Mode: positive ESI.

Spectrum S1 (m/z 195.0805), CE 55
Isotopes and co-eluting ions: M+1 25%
55.0551	43
56.9656	49
67.0550	47
79.0550	34
81.0705	62
91.0549	42	C7H7+
93.0704	118
95.0861	54
107.0495	63	C7H7O+ (C7H4 lost)
107.0860	78
125.0711	30
135.0443	238
135.1171	138
136.0474	29
152.0623	213	C12H8+•
165.0700	290	C13H9+ (CH2O lost)
166.0776	74
167.0858	999	C13H11+ (CO lost)
168.0891	62
169.0649	48	C12H9O+ (C2H2 lost)
176.0624	125	C14H8+•
176.0696	28
177.0702	289	C14H9+ (H2O lost)
178.0785	110	C14H10+•
179.0856	82
180.0569	67
180.0891	33
195.0808	351	C14H11O+ (precursor)
Annotation?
Ion C14H11O+, likely [M+H]+ of C14H10O; structure open. RT 11.5 min.
Chance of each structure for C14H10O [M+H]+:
9-phenanthrol, Oc1cc2ccccc2c2ccccc12 6%
9,10-epoxy-9,10-dihydrophenanthrene, c1ccc2c(c1)-c1ccccc1C1OC21 4%
1-Hydroxyphenanthrene, Oc1cccc2c1ccc1ccccc12 3%
none of these 87%

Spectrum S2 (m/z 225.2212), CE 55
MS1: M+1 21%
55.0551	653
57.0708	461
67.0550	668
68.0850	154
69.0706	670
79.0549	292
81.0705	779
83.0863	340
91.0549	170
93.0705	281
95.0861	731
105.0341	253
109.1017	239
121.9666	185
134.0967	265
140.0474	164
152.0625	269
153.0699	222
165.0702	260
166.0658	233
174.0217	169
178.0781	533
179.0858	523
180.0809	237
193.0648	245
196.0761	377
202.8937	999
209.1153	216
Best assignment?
Ion C15H29O+, likely [M+H]+ of C15H28O; structure open. RT 11.5 min.

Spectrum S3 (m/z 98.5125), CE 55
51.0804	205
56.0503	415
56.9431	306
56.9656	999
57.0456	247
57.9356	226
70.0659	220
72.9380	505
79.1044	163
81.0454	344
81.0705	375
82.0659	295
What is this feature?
Formula: undetermined. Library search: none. RT 11.5 min.

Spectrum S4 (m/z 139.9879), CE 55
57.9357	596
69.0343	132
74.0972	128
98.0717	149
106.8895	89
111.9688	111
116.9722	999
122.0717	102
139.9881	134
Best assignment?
Reads as inorganic or metal-containing ion. RT 11.5 min.

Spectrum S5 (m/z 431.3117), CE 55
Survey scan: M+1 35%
55.0550	125	C4H7+
56.9656	121
57.0707	283	C4H9+
60.0452	427	C2H6NO+
67.0548	99	C5H7+
69.0706	188	C5H9+
70.0295	85	C3H4NO+
81.0705	221	C6H9+
83.0859	138	C6H11+
88.0399	161	C3H6NO2+
93.0702	95	C7H9+
95.0860	162	C7H11+
97.1017	115	C7H13+
105.0340	90	C7H5O+
106.0503	593	C3H8NO3+
112.0758	89	C6H10NO+
116.0346	868	C4H6NO3+
125.1215	81
135.1168	82	C10H15+
142.8197	82
145.0609	783	C5H9N2O3+
178.0779	659	C14H10+•
179.0858	999	C14H11+
180.0891	180
181.0346	135
183.0321	92
280.2647	82	C18H34NO+
304.8648	89
What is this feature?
Ion C22H43N2O6+, likely [M+H]+ of C22H42N2O6; structure open. Likely class: Carboxylic acids and derivatives. This scan alone may not settle the call. RT 11.5 min.

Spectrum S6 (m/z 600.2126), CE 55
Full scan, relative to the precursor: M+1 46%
110.0717	110	C5H8N3+
178.0778	697	C14H10+•
179.0857	999	C14H11+
180.0888	69
Annotation?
Ion formula probably C36H30N3O6+. Likely class: Fluorenes. RT 11.6 min.

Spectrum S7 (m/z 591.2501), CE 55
84.0814	251	C5H10N+
127.0869	27
128.0709	30
178.0779	545	C14H10+•
179.0858	999	C14H11+
180.0891	85
204.1556	55
304.8735	39
What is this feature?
Ion formula probably C36H35N2O6+. Likely class: Fluorenes. RT 11.6 min.

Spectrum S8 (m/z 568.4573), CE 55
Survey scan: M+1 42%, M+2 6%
55.0551	31
57.0707	178	C4H9+
58.0660	34
62.0608	54	C2H8NO+
67.0550	92	C5H7+
69.0707	51	C5H9+
71.0863	94	C5H11+
73.0292	23
79.0550	59	C6H7+
81.0706	487	C6H9+
83.0862	41	C6H11+
84.0815	331	C5H10N+
85.0654	32
85.1019	50	C6H13+
95.0861	133	C7H11+
101.0238	26
102.0919	999	C5H12NO+
103.0953	23
109.1016	23
123.1171	287	C9H15+
128.1074	75	C7H14NO+
311.2946	888
312.2979	101
368.3531	77	C23H46NO2+
What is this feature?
Ion C33H62NO6+, likely [M+H]+ of C33H61NO6; structure open. RT 11.6 min.
Chance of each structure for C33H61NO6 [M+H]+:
CCCCCCCCCCCCCCCCCC(=O)OCCN1C(C)(C)CC(OC(=O)CCC(=O)O)CC1(C)C (in silico) 13%
none of these 87%

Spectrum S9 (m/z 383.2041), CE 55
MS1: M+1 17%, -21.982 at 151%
58.9928	48
59.0228	54
59.9155	56
65.8828	55
79.0808	54
81.0706	113	C6H9+
84.0816	70
95.0862	98	C7H11+
109.1015	68	C8H13+
132.9960	85
144.0811	236
153.8781	67
156.0810	104
159.1867	58
178.0780	525	C14H10+•
179.0859	999	C14H11+
180.0889	113
187.8354	58
206.8214	61
206.8305	93
285.7822	67
304.8763	111
327.0759	77
379.8415	58
Identity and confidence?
[M+Na]+ of C18H32O7, probably Tributyl citrate, CCCCOC(=O)CC(O)(CC(=O)OCCCC)C(=O)OCCCC. Likely class: Carboxylic acids and derivatives. Another ion of the same compound would help confirm this. RT 11.6 min.

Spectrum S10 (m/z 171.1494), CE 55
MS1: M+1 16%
55.0550	172	C4H7+
55.9297	33
56.9657	62
57.0345	46	C3H5O+
58.9913	38
69.0707	58	C5H9+
72.0452	999	C3H6NO+ (C6H13N lost)
75.9434	39
83.0862	293	C6H11+ (C3H8N2O lost)
84.9602	44
89.0715	362	C3H9N2O+ (C6H10 lost)
92.0500	168	C6H6N+ (C3H13NO lost)
93.0579	283	C6H7N+•
115.0546	37
130.0103	40
130.0866	154
155.0257	39
171.1496	145	C9H19N2O+ (precursor)
What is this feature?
Ion C9H19N2O+, likely [M+H]+ of C9H18N2O; structure open. RT 11.6 min.
Chance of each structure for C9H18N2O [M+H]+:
3-Cyclohexyl-1,1-dimethylurea, CN(C)C(=O)NC1CCCCC1 17%
none of these 83%

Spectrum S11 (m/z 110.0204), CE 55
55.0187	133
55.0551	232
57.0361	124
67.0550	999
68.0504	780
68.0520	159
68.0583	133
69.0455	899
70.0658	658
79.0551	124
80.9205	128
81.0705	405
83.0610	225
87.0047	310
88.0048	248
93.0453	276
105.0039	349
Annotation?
Formula: undetermined. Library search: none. RT 11.6 min.

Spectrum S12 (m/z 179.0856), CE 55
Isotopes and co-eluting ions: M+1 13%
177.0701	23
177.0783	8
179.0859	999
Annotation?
Composition C14H11+; not identified further. May be an in-source fragment. RT 11.6 min.

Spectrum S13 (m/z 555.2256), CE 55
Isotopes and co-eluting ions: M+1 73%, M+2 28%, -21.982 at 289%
95.0610	109	C5H7N2+
112.0874	38
178.0779	518	C14H10+•
179.0857	999	C14H11+
Annotation?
Ion C34H32N2NaO4+, likely [M+Na]+ of C34H32N2O4; structure open. Another ion of the same compound would help confirm this. RT 11.6 min.

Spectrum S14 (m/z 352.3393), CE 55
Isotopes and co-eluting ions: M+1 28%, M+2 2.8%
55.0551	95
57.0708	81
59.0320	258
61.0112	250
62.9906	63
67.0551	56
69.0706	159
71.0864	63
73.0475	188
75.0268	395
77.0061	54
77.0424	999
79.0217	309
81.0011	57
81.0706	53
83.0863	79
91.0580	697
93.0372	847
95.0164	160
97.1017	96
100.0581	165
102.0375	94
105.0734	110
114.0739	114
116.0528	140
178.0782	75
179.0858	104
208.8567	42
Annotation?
Low-mass fragments fit 97.1017 C7H13+, 83.0863 C6H11+, 81.0706 C6H9+, 71.0864 C5H11+, 69.0706 C5H9+. Formula: undetermined. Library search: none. RT 11.6 min.

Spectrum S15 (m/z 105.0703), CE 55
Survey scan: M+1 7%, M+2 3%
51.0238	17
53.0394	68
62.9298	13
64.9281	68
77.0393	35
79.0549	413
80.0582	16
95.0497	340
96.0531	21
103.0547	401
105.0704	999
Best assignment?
Composition C8H9+; not identified further. RT 11.6 min.

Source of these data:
Sample origin: Bacteroides fragilis
Mass spectrometer: Thermo Q-Exactive HF
This injection: method: Fmoc-derivatization-LC-HRMS; strain: ATCC 25285; material: microbial cells; treatment: 13C-labelled inulin tracer; time: 24 h
Title: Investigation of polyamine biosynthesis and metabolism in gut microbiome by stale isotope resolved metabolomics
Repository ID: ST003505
